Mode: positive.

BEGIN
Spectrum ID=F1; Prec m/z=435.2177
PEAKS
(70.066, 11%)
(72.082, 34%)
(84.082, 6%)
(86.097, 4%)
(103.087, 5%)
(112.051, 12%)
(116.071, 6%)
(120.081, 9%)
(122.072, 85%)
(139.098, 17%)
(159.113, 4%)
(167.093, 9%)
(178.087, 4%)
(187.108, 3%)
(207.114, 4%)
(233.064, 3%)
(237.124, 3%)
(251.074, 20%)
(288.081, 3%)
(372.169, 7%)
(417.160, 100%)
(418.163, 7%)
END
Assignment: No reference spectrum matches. No confident formula. Small ions: 139.098 C6H11N4+, 122.072 C6H8N3+, 120.081 C8H10N+, 116.071 C5H10NO2+, 112.051 C4H6N3O+, 103.087 C4H11N2O+, 84.082 C5H10N+, 72.082 C4H10N+, 70.066 C4H8N+. Observed at 478 s.

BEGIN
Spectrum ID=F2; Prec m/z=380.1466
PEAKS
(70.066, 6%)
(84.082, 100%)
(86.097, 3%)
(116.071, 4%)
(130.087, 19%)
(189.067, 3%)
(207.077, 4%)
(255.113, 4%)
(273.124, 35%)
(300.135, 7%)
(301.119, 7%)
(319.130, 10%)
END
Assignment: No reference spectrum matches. Tentative formulas, best first: C17H22N3O7+, score 0.29. Small ions: 84.082 C5H10N+, 70.066 C4H8N+. Possible markers: 84.082 (lysine or pipecolate immonium). Observed at 479 s.

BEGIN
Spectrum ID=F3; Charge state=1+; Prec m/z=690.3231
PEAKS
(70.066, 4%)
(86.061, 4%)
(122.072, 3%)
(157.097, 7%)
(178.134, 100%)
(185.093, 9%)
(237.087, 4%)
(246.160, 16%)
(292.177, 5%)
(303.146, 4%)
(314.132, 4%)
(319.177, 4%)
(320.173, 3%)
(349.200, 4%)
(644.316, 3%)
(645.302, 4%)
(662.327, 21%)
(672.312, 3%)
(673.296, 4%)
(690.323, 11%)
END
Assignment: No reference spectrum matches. No confident formula. Observed at 479 s.

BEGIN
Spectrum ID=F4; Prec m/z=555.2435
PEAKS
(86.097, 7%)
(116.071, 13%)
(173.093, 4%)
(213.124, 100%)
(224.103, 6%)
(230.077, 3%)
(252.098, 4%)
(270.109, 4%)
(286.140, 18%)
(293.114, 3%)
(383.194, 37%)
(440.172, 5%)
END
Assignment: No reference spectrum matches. No confident formula. Small ions: 116.071 C5H10NO2+, 86.097 C5H12N+. Observed at 479 s.

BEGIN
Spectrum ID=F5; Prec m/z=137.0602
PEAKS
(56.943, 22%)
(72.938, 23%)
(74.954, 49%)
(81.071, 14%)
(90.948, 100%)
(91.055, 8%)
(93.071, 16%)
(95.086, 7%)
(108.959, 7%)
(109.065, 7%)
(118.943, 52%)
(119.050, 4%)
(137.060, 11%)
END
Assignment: Likely inorganic or metal-containing ion. Observed at 480 s.

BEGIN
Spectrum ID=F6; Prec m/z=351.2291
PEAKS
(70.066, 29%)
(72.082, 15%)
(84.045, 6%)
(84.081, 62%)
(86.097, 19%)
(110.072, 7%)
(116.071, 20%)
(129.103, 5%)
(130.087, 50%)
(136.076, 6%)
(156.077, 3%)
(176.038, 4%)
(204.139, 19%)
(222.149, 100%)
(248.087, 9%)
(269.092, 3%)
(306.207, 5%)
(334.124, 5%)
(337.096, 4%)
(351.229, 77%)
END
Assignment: C19H31N2O4+; most likely C19H30N2O4 as [M+H]+. No structure assigned. Observed at 480 s.
Assigned peaks: 351.229 precursor; 306.207 C18H28NO3+ (CH3NO lost); 222.149 C13H20NO2+; 204.139 C13H18NO+; 136.076 C8H10NO+; 130.087 C6H12NO2+; 129.103 C6H13N2O+; 116.071 C5H10NO2+; 86.097 C5H12N+; 84.081 C5H10N+; 84.045 C4H6NO+; 72.082 C4H10N+; 70.066 C4H8N+

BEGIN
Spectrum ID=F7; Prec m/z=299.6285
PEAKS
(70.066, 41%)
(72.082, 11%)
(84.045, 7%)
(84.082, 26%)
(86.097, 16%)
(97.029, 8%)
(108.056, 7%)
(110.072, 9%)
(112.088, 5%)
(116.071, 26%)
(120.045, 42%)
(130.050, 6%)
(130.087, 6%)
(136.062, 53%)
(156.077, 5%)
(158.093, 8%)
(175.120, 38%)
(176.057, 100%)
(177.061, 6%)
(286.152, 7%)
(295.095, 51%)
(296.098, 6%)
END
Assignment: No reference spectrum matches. No confident formula. Small ions: 97.029 C5H5O2+, 86.097 C5H12N+, 84.082 C5H10N+, 84.045 C4H6NO+, 72.082 C4H10N+, 70.066 C4H8N+. Possible markers: 84.082 (lysine or pipecolate immonium), 70.066 (proline immonium). Observed at 481 s.

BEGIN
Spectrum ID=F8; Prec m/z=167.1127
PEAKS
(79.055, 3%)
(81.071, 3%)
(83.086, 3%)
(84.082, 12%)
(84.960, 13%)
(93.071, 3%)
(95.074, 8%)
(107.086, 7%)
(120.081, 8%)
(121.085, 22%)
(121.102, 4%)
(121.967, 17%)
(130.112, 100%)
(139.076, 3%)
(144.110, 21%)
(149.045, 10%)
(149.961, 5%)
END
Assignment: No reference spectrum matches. No confident formula. Observed at 481 s.

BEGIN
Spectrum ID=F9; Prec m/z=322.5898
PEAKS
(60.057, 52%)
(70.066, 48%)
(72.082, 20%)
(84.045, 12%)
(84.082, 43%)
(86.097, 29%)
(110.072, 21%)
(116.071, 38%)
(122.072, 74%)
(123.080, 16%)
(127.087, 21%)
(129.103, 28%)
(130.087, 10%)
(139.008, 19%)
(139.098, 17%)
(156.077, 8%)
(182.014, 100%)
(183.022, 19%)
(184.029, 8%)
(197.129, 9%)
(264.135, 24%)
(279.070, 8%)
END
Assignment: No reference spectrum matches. No confident formula. Small ions: 122.072 C6H8N3+, 116.071 C5H10NO2+, 86.097 C5H12N+, 84.082 C5H10N+, 84.045 C4H6NO+, 72.082 C4H10N+, 70.066 C4H8N+. Possible markers: 86.097 (leucine or isoleucine immonium), 84.082 (lysine or pipecolate immonium), 70.066 (proline immonium). Observed at 481 s.

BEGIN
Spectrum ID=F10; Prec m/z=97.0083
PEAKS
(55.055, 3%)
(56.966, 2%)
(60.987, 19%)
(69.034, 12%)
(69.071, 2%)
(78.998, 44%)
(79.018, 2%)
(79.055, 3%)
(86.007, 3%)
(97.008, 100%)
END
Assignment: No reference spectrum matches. No confident formula. Neutral losses: H2O to 78.998, 2 H2O to 60.987. Observed at 483 s.

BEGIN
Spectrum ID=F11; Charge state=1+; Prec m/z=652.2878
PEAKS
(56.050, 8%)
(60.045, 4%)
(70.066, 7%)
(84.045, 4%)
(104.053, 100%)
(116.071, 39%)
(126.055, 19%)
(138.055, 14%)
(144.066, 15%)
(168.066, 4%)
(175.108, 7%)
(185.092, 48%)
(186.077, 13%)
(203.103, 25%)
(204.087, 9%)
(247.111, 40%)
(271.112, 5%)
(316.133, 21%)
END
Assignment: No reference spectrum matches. No confident formula. Small ions: 144.066 C6H10NO3+, 116.071 C5H10NO2+, 70.066 C4H8N+, 56.050 C3H6N+. Observed at 483 s.

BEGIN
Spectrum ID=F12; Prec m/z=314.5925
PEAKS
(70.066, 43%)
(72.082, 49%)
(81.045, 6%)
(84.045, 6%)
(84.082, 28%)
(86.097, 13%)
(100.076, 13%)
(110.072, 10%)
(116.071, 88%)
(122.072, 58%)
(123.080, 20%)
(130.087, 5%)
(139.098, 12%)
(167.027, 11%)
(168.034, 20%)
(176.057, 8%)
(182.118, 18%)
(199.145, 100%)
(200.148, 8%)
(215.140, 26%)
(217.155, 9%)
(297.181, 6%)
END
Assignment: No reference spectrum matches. No confident formula. Small ions: 100.076 C5H10NO+, 86.097 C5H12N+, 84.082 C5H10N+, 84.045 C4H6NO+, 81.045 C4H5N2+, 72.082 C4H10N+, 70.066 C4H8N+. Possible markers: 84.082 (lysine or pipecolate immonium), 70.066 (proline immonium). Observed at 484 s.

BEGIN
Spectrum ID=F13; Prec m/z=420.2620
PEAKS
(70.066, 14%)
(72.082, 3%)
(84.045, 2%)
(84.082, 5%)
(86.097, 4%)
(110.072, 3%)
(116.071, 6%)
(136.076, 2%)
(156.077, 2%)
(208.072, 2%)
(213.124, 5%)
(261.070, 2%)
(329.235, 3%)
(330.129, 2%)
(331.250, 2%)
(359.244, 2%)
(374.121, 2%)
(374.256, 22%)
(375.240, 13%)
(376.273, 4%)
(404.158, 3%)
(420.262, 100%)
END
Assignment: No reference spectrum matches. Tentative formulas, best first: C21H34N5O4+, score 0.29. Neutral losses: CO2 to 376.273, CH2O2 to 374.256. Small ions: 156.077 C6H10N3O2+, 116.071 C5H10NO2+, 86.097 C5H12N+, 84.082 C5H10N+, 84.045 C4H6NO+, 72.082 C4H10N+, 70.066 C4H8N+. Possible markers: 86.097 (leucine or isoleucine immonium), 84.082 (lysine or pipecolate immonium), 70.066 (proline immonium). Observed at 484 s.

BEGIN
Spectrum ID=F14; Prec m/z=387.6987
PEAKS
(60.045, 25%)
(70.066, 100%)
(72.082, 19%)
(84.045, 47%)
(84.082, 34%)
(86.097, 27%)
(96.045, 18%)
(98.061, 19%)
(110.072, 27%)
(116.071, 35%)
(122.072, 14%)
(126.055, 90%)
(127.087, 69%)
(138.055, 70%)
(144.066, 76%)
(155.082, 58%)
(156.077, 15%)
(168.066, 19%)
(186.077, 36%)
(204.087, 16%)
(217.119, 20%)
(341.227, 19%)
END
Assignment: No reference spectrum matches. No confident formula. Small ions: 144.066 C6H10NO3+, 122.072 C6H8N3+, 116.071 C5H10NO2+, 110.072 C5H8N3+, 98.061 C5H8NO+, 96.045 C5H6NO+, 86.097 C5H12N+, 84.082 C5H10N+, 84.045 C4H6NO+, 72.082 C4H10N+, 70.066 C4H8N+, 60.045 C2H6NO+. Possible markers: 110.072 (histidine immonium), 86.097 (leucine or isoleucine immonium), 84.082 (lysine or pipecolate immonium). Observed at 485 s.

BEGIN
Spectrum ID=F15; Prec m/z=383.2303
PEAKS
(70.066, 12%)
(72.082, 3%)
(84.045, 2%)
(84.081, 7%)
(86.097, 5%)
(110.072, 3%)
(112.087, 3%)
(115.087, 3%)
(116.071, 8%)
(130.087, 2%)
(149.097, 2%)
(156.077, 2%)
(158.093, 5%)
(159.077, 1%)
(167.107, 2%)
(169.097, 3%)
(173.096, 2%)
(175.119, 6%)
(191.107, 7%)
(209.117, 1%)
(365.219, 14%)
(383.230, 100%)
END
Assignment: Tentative composition C18H31N4O5+. A better scan would help confirm this. Observed at 486 s.
Assigned peaks: 383.230 precursor; 365.219 C18H29N4O4+ (H2O lost); 209.117 C10H15N3O2+•; 191.107 C12H15O2+; 175.119 C6H15N4O2+; 173.096 C12H13O+; 169.097 C8H13N2O2+; 167.107 C10H15O2+; 159.077 C6H11N2O3+; 158.093 C6H12N3O2+; 156.077 C6H10N3O2+; 149.097 C10H13O+; 130.087 C6H12NO2+; 116.071 C5H10NO2+; 115.087 C5H11N2O+; 112.087 C5H10N3+; 110.072 C5H8N3+; 86.097 C5H12N+; 84.081 C5H10N+; 84.045 C4H6NO+; 72.082 C4H10N+; 70.066 C4H8N+

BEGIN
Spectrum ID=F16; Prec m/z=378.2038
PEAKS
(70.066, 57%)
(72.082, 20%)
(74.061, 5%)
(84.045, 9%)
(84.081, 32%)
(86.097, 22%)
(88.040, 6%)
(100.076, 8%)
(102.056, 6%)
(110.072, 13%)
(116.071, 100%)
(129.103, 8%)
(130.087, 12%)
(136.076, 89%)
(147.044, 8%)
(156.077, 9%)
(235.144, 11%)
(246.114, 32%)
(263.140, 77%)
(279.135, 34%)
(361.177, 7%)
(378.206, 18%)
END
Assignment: Tentatively Val-Tyr-Pro, CC(C)C(N)C(=O)NC(Cc1ccc(O)cc1)C(=O)N1CCCC1C(=O)O or a related isomer (C19H27N3O5, [M+H]+). Class: Carboxylic acids and derivatives. Observed at 487 s.
Ranked candidates for C19H27N3O5 [M+H]+: Val-Tyr-Pro, CC(C)C(N)C(=O)NC(Cc1ccc(O)cc1)C(=O)N1CCCC1C(=O)O, p=8%; Tyr-Val-Pro, CC(C)C(NC(=O)C(N)Cc1ccc(O)cc1)C(=O)N1CCCC1C(=O)O, p=7%; something else, p=85%
Assigned peaks: 378.206 precursor; 361.177 C19H25N2O5+ (NH3 lost); 279.135 C14H19N2O4+ (C5H9NO lost); 263.140 C14H19N2O3+; 246.114 C14H16NO3+; 156.077 C6H10N3O2+; 147.044 C9H7O2+; 136.076 C8H10NO+; 130.087 C6H12NO2+; 129.103 C6H13N2O+; 116.071 C5H10NO2+; 110.072 C5H8N3+; 102.056 C4H8NO2+; 100.076 C5H10NO+; 88.040 C3H6NO2+; 86.097 C5H12N+; 84.081 C5H10N+; 84.045 C4H6NO+; 74.061 C3H8NO+; 72.082 C4H10N+; 70.066 C4H8N+

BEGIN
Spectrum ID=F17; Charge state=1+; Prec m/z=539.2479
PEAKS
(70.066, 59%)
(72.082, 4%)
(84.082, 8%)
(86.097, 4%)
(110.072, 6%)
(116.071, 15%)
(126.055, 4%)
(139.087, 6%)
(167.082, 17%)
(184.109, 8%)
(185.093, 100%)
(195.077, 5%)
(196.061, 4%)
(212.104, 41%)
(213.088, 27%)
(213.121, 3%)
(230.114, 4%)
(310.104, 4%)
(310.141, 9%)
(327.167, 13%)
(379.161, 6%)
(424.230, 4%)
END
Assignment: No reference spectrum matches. No confident formula. Small ions: 116.071 C5H10NO2+, 110.072 C5H8N3+, 84.082 C5H10N+, 70.066 C4H8N+. Possible markers: 70.066 (proline immonium). Observed at 488 s.

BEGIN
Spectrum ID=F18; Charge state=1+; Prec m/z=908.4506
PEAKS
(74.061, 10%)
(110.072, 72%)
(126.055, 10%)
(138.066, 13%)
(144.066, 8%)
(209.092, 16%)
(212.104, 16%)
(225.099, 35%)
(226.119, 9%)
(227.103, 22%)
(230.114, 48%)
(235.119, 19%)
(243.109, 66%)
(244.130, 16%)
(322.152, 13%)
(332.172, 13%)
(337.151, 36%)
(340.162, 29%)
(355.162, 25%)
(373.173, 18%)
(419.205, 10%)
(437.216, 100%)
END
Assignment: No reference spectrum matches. No confident formula. Small ions: 144.066 C6H10NO3+, 138.066 C6H8N3O+, 110.072 C5H8N3+, 74.061 C3H8NO+. Possible markers: 110.072 (histidine immonium). Observed at 489 s.

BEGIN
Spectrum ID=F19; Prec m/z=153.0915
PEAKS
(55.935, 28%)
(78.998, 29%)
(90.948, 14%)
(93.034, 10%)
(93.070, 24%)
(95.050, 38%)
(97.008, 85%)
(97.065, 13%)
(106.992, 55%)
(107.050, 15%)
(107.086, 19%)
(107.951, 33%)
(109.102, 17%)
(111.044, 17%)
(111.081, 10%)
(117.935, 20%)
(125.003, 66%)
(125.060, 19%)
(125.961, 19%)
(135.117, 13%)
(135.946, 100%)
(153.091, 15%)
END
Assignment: The ion is C9H13O2+. This ion alone may not settle the call. Some main peaks are unassigned, so the spectrum may be mixed. Observed at 489 s.

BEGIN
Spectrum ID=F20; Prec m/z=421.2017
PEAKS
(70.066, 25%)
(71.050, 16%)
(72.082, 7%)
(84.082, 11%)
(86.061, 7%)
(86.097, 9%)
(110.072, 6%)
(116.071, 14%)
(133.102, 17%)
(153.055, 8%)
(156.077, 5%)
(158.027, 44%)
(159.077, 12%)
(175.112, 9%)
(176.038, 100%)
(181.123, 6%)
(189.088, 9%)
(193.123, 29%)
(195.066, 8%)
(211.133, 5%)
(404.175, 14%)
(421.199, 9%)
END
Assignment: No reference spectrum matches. Tentative formulas, best first: C18H33N2O7S+, score 0.60. Assuming C18H33N2O7S+: main product ions: 404.175 C18H30NO7S+, 211.133 C12H19O3+, 195.066 C10H11O4+, 193.123 C12H17O2+, 189.088 C7H13N2O4+, 181.123 C11H17O2+, 176.038 C6H10NO3S+, 175.112 C12H15O+, 159.077 C6H11N2O3+, 158.027 C6H8NO2S+, 153.055 C8H9O3+, 133.102 C10H13+, 116.071 C5H10NO2+, 86.097 C5H12N+, 86.061 C4H8NO+, 84.082 C5H10N+, 72.082 C4H10N+, 71.050 C4H7O+, 70.066 C4H8N+. Neutral losses: NH3 to 404.175. Observed at 490 s.

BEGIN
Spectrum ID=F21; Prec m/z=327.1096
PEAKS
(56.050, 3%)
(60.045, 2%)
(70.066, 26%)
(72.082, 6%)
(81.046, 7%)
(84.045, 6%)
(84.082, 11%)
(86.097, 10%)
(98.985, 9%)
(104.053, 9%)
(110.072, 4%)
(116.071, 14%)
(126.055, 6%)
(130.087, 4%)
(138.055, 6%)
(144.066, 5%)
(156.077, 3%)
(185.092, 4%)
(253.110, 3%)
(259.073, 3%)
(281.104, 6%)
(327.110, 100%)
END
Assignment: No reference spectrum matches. Tentative formulas, best first: C16H15N4O4+, score 0.61. If right, neutral C16H14N4O4, [M+H]+. Assuming C16H15N4O4+: assigned ions: 281.104 C15H13N4O2+, 259.073 C13H11N2O4+, 253.110 C14H13N4O+, 156.077 C6H10N3O2+, 144.066 C6H10NO3+, 138.055 C7H8NO2+, 126.055 C6H8NO2+, 110.072 C5H8N3+, 84.045 C4H6NO+, 81.046 C4H5N2+, 70.066 C4H8N+, 60.045 C2H6NO+, 56.050 C3H6N+. Neutral losses: CH2O2 to 281.104, C2H2O3 to 253.110. Observed at 490 s.

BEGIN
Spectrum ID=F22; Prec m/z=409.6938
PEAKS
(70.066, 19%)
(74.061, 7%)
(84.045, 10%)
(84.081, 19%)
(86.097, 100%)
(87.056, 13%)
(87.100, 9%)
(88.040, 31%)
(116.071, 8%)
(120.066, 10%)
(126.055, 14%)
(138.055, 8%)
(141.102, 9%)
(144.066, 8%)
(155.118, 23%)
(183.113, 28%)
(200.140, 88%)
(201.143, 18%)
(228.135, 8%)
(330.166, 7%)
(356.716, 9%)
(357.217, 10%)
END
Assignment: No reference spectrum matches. No confident formula. Small ions: 144.066 C6H10NO3+, 120.066 C4H10NO3+, 116.071 C5H10NO2+, 88.040 C3H6NO2+, 87.056 C3H7N2O+, 86.097 C5H12N+, 84.081 C5H10N+, 84.045 C4H6NO+, 74.061 C3H8NO+, 70.066 C4H8N+. Possible markers: 86.097 (leucine or isoleucine immonium), 84.081 (lysine or pipecolate immonium), 70.066 (proline immonium). Observed at 490 s.

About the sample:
Source: Mus musculus
Acquired on: Q-Exactive
Study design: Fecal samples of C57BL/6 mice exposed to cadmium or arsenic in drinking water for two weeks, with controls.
Material: feces
Medium: drinking water
Time: 2 weeks exposure
Strain: C57BL/6
Method: nanoLC Q-Exactive positive DDA
Data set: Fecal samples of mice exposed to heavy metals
